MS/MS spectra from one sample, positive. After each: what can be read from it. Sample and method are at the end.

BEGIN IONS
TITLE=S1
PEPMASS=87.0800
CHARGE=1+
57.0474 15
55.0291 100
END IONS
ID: Ion formula probably C5H11O+. Some main peaks are unassigned, so the spectrum may be mixed. Retention 842 s.

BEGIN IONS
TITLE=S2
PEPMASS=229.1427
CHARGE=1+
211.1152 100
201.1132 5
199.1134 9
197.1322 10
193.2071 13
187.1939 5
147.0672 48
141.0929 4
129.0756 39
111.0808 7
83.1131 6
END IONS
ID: Ion formula probably C12H21O4+. This scan alone may not settle the call. Some main peaks are unassigned, so the spectrum may be mixed. Retention 843 s.

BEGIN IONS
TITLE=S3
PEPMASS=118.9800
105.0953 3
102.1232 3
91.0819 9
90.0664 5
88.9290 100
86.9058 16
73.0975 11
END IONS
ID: Reads as inorganic or metal-containing ion. This scan alone may not settle the call. Estimated probability 0.78. Retention 843 s.

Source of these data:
Organism: Homo sapiens
Acquired on: LTQ Orbitrap Velos (Thermo Scientific)
Material: maternal plasma
Dataset: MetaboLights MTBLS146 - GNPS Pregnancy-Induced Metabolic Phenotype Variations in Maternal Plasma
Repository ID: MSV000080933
